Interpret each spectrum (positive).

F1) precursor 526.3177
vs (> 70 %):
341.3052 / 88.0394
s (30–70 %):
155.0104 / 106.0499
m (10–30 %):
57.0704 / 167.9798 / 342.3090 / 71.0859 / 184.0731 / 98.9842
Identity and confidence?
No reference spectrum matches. Tentative formulas, best first: C26H49NNaO6S+ (score 0.16, explains 85%). Small ions: 106.0499 C3H8NO3+, 88.0394 C3H6NO2+, 71.0859 C5H11+, 57.0704 C4H9+. Retention time: 5.5 min.

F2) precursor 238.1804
vs (> 70 %):
57.0704 [C4H9+]
s (30–70 %):
165.0911 [C10H13O2+]
m (10–30 %):
221.1536 [C14H21O2+] / 151.0755 [C9H11O2+]
w (≤ 10 %):
90.9767 / 89.0598 / 100.1120 / 123.0807 [C8H11O+] / 167.1546 / 58.0737
What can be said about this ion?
[M+NH4]+ of C14H20O2; best candidate, uncertain: 2,6-Di-tert-butyl-1,4-benzoquinone, CC(C)(C)C1=CC(=O)C=C(C(C)(C)C)C1=O. Retention time: 5.1 min.
Structure candidates for C14H20O2 [M+NH4]+, most likely first: 2,6-Di-tert-butyl-1,4-benzoquinone, CC(C)(C)C1=CC(=O)C=C(C(C)(C)C)C1=O: 0.61 | CC(C)(C)C1=CC(=O)C(C(C)(C)C)=CC1=O: 0.12 | none of these: 0.27

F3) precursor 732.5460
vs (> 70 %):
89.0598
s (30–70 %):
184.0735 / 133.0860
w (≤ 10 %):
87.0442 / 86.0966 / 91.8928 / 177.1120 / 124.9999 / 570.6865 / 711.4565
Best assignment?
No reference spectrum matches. No formula scored well. Small ions: 133.0860 C6H13O3+, 89.0598 C4H9O2+, 87.0442 C4H7O2+, 86.0966 C5H12N+. Retention time: 5.6 min.

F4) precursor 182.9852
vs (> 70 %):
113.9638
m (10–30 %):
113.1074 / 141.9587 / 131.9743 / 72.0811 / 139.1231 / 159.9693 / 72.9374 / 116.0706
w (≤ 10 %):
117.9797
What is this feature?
Likely inorganic or metal-containing ion. Retention time: 5.4 min.

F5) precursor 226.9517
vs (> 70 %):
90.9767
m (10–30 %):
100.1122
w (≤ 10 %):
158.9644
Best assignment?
Probably not a sample metabolite as such: salt cluster ion, C3H3O6Na4+. Retention time: 5.2 min.

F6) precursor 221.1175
vs (> 70 %):
90.9767
s (30–70 %):
221.1179 [precursor] / 178.1228 / 165.0548 [C9H9O3+] / 58.0656 / 119.0492 [C8H7O+] / 179.1064 [C11H15O2+] / 161.0962 [C11H13O+] / 57.0704 [C4H9+]
m (10–30 %):
149.0236 [C8H5O3+]
Which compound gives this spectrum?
Likely formula C13H16O3 ([M+H]+, ion C13H17O3+). Retention time: 5.3 min.

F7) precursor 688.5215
vs (> 70 %):
89.0598 [C4H9O2+]
s (30–70 %):
133.0860 [C6H13O3+]
m (10–30 %):
285.1738 / 177.1124 [C8H17O4+]
w (≤ 10 %):
87.0442 [C4H7O2+] / 387.2059 / 303.1848 / 131.0703 [C6H11O3+]
Annotation?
Likely formula C34H70O12 ([M+NH4]+, ion C34H74NO12+). Class: Organooxygen compounds. Retention time: 5.6 min.
Structure candidates for C34H70O12 [M+NH4]+, most likely first: CCCCCCCCCCCCOCCOCCOCCOCCOCCOCCOCCOCCOCCOCCOCCO: 0.36 | CCCCCCCCCCC(C)OCCOCCOCCOCCOCCOCCOCCOCCOCCOCCOCCO (in silico): 0.04 | none of these: 0.60

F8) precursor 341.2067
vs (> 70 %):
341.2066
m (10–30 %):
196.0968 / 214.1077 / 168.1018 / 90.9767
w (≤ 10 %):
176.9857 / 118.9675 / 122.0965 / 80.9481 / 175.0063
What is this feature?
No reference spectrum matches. No formula scored well. Small ions: 122.0965 C8H12N+. Retention time: 5.6 min.

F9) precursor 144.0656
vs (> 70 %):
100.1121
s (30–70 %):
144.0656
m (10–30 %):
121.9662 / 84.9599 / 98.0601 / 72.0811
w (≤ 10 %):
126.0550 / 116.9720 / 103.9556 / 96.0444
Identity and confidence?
Ion formula C6H10NO3+; adduct and structure open. This ion alone may not settle the call. Much of the strong signal is not assigned to this ion. Retention time: 5.1 min.

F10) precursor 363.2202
vs (> 70 %):
73.0287 [C3H5O2+] / 105.0005 [C3H5O2S+]
s (30–70 %):
57.0704 [C4H9+] / 71.0859 [C5H11+]
m (10–30 %):
85.1013 [C6H13+] / 90.9767 / 177.0217 [C6H9O4S+] / 55.0183 [C3H3O+] / 158.9643
What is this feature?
Ion formula probably C18H35O5S+. Retention time: 5.4 min.
Structure candidates for C18H34O5S [M+H]+, most likely first: CCCCCCCCCCCCOC(=O)CCS(=O)CCC(=O)O (in silico): 0.17 | none of these: 0.83

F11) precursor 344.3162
vs (> 70 %):
88.0758 [C4H10NO+]
s (30–70 %):
344.3162 [precursor] / 283.2633 [C18H35O2+]
m (10–30 %):
106.0863 [C4H12NO2+] / 70.0655 [C4H8N+]
w (≤ 10 %):
284.2670
What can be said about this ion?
Tentatively N,N-bis(2-hydroxyethyl)hexadecanamide, CCCCCCCCCCCCCCCC(=O)N(CCO)CCO or a related isomer (C20H41NO3, [M+H]+). Class: Fatty Acyls. Retention time: 5.1 min.
Structure candidates for C20H41NO3 [M+H]+, most likely first: N,N-bis(2-hydroxyethyl)hexadecanamide, CCCCCCCCCCCCCCCC(=O)N(CCO)CCO: 0.65 | 2-(2-hydroxyethylamino)ethyl hexadecanoate, CCCCCCCCCCCCCCCC(=O)OCCNCCO (in silico): 0.04 | none of these: 0.31

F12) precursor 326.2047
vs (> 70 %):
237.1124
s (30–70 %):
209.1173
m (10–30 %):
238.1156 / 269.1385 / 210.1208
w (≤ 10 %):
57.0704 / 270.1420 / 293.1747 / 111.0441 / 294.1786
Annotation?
Likely formula C18H28O5 ([M+H]+, ion C18H29O5+). What was isolated is the M+1 isotope of that ion. Retention time: 5.0 min.

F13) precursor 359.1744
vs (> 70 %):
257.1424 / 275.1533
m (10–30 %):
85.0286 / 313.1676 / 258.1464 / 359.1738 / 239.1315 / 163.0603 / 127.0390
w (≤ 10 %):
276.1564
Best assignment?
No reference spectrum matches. No formula scored well. Small ions: 127.0390 C6H7O3+, 85.0286 C4H5O2+. Retention time: 5.1 min.

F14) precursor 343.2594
vs (> 70 %):
196.0969
s (30–70 %):
214.1074 [C10H16NO4+] / 168.1020 [C9H14NO2+] / 122.0965 [C8H12N+]
m (10–30 %):
141.0910 [C8H13O2+] / 136.0758 [C8H10NO+] / 252.1593 / 150.0914 [C9H12NO+] / 95.0856 [C7H11+] / 197.1001
Identity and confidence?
Likely formula C18H31NO4 ([M+NH4]+, ion C18H35N2O4+). Retention time: 5.5 min.

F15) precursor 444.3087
vs (> 70 %):
199.0731 [C6H16O5P+]
s (30–70 %):
299.1619 [C12H28O6P+] / 57.0704 [C4H9+] / 399.2507 [C18H40O7P+]
m (10–30 %):
83.0857 [C6H11+] / 101.0962 [C6H13O+] / 55.0547 [C4H7+] / 119.0855 [C9H11+]
w (≤ 10 %):
143.0105 [C2H8O5P+] / 400.2532
Identity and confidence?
Likely formula C20H43O7P ([M+NH4]+, ion C20H47NO7P+). Retention time: 5.4 min.

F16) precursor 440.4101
vs (> 70 %):
440.4099 [precursor] / 340.3213 [C21H42NO2+] / 283.2631 [C18H35O2+]
s (30–70 %):
119.0856 [C9H11+] / 102.0914 [C5H12NO+] / 62.0605 [C2H8NO+]
m (10–30 %):
284.2673 / 341.3245 / 300.2902 [C18H38NO2+] / 90.9767
Identity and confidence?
Likely formula C27H53NO3 ([M+H]+, ion C27H54NO3+). Retention time: 5.5 min.

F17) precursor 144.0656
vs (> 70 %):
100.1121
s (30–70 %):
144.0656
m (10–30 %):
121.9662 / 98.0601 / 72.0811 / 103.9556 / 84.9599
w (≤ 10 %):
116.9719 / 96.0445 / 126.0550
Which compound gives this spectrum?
Ion formula C6H10NO3+; adduct and structure open. This ion alone may not settle the call. Much of the strong signal is not assigned to this ion. Retention time: 5.5 min.

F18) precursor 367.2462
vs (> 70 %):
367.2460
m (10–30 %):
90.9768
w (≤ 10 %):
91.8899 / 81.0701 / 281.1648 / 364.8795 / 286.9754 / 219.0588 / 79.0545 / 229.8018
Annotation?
Ion formula C19H36NaO5+; adduct and structure open. This ion alone may not settle the call. Retention time: 5.0 min.

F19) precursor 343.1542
vs (> 70 %):
163.0755 [C10H11O2+]
s (30–70 %):
105.0336 [C7H5O+]
m (10–30 %):
164.0789
w (≤ 10 %):
74.0967 / 80.9480
Annotation?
[M+H]+ of C20H22O5; best candidate, uncertain: Di(propylene glycol) dibenzoate, CC(COCC(C)OC(=O)c1ccccc1)OC(=O)c1ccccc1. Class: Benzene and substituted derivatives. Retention time: 5.5 min.
Structure candidates for C20H22O5 [M+H]+, most likely first: Di(propylene glycol) dibenzoate, CC(COCC(C)OC(=O)c1ccccc1)OC(=O)c1ccccc1: 0.60 | 2-(2-benzoyloxypropoxy)propyl benzoate, CC(COC(=O)c1ccccc1)OCC(C)OC(=O)c1ccccc1: 0.11 | 3-(3-benzoyloxypropoxy)propyl benzoate, O=C(OCCCOCCCOC(=O)c1ccccc1)c1ccccc1: 0.10 | 2-(1-benzoyloxypropan-2-yloxy)propyl benzoate, CC(COC(=O)c1ccccc1)OC(C)COC(=O)c1ccccc1: 0.09 | none of these: 0.10

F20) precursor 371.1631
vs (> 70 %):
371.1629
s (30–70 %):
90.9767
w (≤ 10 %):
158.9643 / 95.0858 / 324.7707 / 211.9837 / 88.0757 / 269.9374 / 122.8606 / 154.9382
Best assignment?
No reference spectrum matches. No formula scored well. Small ions: 95.0858 C7H11+, 88.0757 C4H10NO+. Retention time: 5.6 min.

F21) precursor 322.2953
vs (> 70 %):
89.0598
s (30–70 %):
151.0967 [C6H15O4+] / 71.0859 [C5H11+] / 57.0704 [C4H9+] / 85.1013 [C6H13+]
m (10–30 %):
107.0703 [C4H11O3+] / 133.0861 / 165.1123 [C7H17O4+]
w (≤ 10 %):
305.2687 [C17H37O4+] / 59.0497 [C3H7O+]
What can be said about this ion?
Likely 2-[2-(2-undecoxyethoxy)ethoxy]ethanol, CCCCCCCCCCCOCCOCCOCCO or a close isomer (C17H36O4, [M+NH4]+). Class: Organooxygen compounds. Retention time: 5.5 min.
Structure candidates for C17H36O4 [M+NH4]+, most likely first: 2-[2-(2-undecoxyethoxy)ethoxy]ethanol, CCCCCCCCCCCOCCOCCOCCO: 0.72 | none of these: 0.28

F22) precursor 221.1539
vs (> 70 %):
57.0704 [C4H9+ (piece *C(C)(C)C)]
s (30–70 %):
90.9767
m (10–30 %):
58.0657 / 119.0493 [C8H7O+] / 165.0911 [C10H13O2+ (piece *C1=CC(=O)C=C(C(C)(C)C)C1=O)] / 178.1231 / 149.0233 / 137.0598 [C8H9O2+]
w (≤ 10 %):
91.0542 [C7H7+] / 163.0389
What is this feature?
Likely 2,6-Di-tert-butyl-1,4-benzoquinone, CC(C)(C)C1=CC(=O)C=C(C(C)(C)C)C1=O (C14H20O2, [M+H]+). Retention time: 5.1 min.
Structure candidates for C14H20O2 [M+H]+, most likely first: 2,6-Di-tert-butyl-1,4-benzoquinone, CC(C)(C)C1=CC(=O)C=C(C(C)(C)C)C1=O: 0.82 | CC(C)(C)C1=CC(=O)C(C(C)(C)C)=CC1=O: 0.07 | none of these: 0.11

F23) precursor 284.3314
vs (> 70 %):
284.3314 [precursor]
w (≤ 10 %):
58.0656 [C3H8N+] / 60.0812 [C3H10N+] / 62.0604 / 57.0704 [C4H9+] / 268.3004 [C18H38N+] / 91.8931 / 85.1014 [C6H13+] / 80.9480
What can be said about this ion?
Tentatively cetrimonium, CCCCCCCCCCCCCCCC[N+](C)(C)C or a related isomer (C19H42N, [M]+). Class: Organonitrogen compounds. Retention time: 5.3 min.
Structure candidates for C19H42N [M]+, most likely first: cetrimonium, CCCCCCCCCCCCCCCC[N+](C)(C)C: 0.68 | trimethyl(4,8,12-trimethyltridecyl)azanium, CC(C)CCCC(C)CCCC(C)CCC[N+](C)(C)C: 0.09 | none of these: 0.23

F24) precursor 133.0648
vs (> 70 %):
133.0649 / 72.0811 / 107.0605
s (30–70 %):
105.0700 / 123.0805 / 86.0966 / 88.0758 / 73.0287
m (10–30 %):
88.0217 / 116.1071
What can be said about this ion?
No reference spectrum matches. No formula scored well. Neutral losses: CO to 105.0700. Small ions: 105.0700 C8H9+, 86.0966 C5H12N+, 72.0811 C4H10N+. Retention time: 5.2 min.

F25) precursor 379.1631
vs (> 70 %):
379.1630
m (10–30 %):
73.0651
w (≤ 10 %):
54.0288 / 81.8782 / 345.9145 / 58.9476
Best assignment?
Ion formula probably C20H24N2NaO4+. This scan alone may not settle the call. Retention time: 5.0 min.

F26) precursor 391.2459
vs (> 70 %):
149.0235 [C8H5O3+]
s (30–70 %):
391.2458 [precursor]
m (10–30 %):
71.0858 [C5H11+] / 167.0341 [C8H7O4+]
w (≤ 10 %):
57.0704 [C4H9+] / 150.0268
Which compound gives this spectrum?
Ion formula probably C21H36NaO5+. Retention time: 5.3 min.

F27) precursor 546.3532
vs (> 70 %):
104.1070 [C5H14NO+]
m (10–30 %):
86.0966 [C5H12N+] / 487.2796 [C23H45NaO7P+] / 146.9819 [C2H5NaO4P+]
w (≤ 10 %):
105.1106 / 90.9767 / 341.3048 [C21H41O3+]
Identity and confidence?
Likely formula C26H54NO7P ([M+Na]+, ion C26H54NNaO7P+). Class: Glycerophospholipids. Retention time: 5.6 min.

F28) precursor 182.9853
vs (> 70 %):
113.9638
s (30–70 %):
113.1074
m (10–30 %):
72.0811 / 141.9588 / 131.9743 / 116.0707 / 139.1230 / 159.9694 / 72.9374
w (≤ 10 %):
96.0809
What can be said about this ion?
Likely inorganic or metal-containing ion. Retention time: 5.0 min.

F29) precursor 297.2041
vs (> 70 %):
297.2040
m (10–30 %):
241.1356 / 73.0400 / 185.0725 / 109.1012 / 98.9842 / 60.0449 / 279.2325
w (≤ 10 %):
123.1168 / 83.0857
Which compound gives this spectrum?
Ion formula probably C15H30NaO4+. This scan alone may not settle the call. Retention time: 5.1 min.

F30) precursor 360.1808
vs (> 70 %):
163.0755 [C10H11O2+]
s (30–70 %):
105.0335 [C7H5O+]
m (10–30 %):
164.0789
w (≤ 10 %):
85.0286 [C4H5O2+]
Best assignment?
[M+NH4]+ of C20H22O5; best candidate, uncertain: Di(propylene glycol) dibenzoate, CC(COCC(C)OC(=O)c1ccccc1)OC(=O)c1ccccc1. Class: Benzene and substituted derivatives. Retention time: 5.4 min.
Structure candidates for C20H22O5 [M+NH4]+, most likely first: Di(propylene glycol) dibenzoate, CC(COCC(C)OC(=O)c1ccccc1)OC(=O)c1ccccc1: 0.63 | 2-(2-benzoyloxypropoxy)propyl benzoate, CC(COC(=O)c1ccccc1)OCC(C)OC(=O)c1ccccc1: 0.14 | 2-(1-benzoyloxypropan-2-yloxy)propyl benzoate, CC(COC(=O)c1ccccc1)OC(C)COC(=O)c1ccccc1: 0.06 | 3-(3-benzoyloxypropoxy)propyl benzoate, O=C(OCCCOCCCOC(=O)c1ccccc1)c1ccccc1: 0.04 | none of these: 0.13

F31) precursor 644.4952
vs (> 70 %):
89.0598 [C4H9O2+] / 133.0860 [C6H13O3+]
m (10–30 %):
177.1123 [C8H17O4+]
w (≤ 10 %):
87.0442 [C4H7O2+] / 459.2813 [C20H43O11+] / 134.0892
Identity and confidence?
Likely formula C32H66O11 ([M+NH4]+, ion C32H70NO11+). Class: Organooxygen compounds. Retention time: 5.6 min.
Structure candidates for C32H66O11 [M+NH4]+, most likely first: CCCCCCCCCCCCOCCOCCOCCOCCOCCOCCOCCOCCOCCOCCO: 0.37 | CC(C)CC(C)CC(CC(C)C)OCCOCCOCCOCCOCCOCCOCCOCCOCCOCCO: 0.06 | CCCCCCCCCCC(C)OCCOCCOCCOCCOCCOCCOCCOCCOCCOCCO (in silico): 0.04 | none of these: 0.53

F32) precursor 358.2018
vs (> 70 %):
163.0755 [C10H11O2+]
s (30–70 %):
90.9767 / 105.0337 [C7H5O+]
m (10–30 %):
145.0496 [C6H9O4+] / 95.0855 [C7H11+] / 81.0701 [C6H9+]
w (≤ 10 %):
297.2458 / 242.2918 / 69.0701 [C5H9+] / 85.0286 [C4H5O2+]
Which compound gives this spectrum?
Ion formula probably C21H28NO4+. Retention time: 5.5 min.

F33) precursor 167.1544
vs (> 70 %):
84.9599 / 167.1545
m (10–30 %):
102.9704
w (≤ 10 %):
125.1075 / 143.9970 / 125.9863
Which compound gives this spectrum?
Ion formula probably C10H19N2+. The call may need more than this one scan. Much of the strong signal is not assigned to this ion. Retention time: 5.1 min.

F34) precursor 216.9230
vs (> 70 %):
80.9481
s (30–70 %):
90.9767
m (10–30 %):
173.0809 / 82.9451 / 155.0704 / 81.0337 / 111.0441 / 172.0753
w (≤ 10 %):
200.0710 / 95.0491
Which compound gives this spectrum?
Probably not a sample metabolite as such: salt cluster ion, C2H2O4ClNa4+. Retention time: 5.2 min.

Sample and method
Organism or sample type: Homo sapiens
MS platform: Q Exactive
Material: human milk
Tags: Human milk, Breastmilk
MassIVE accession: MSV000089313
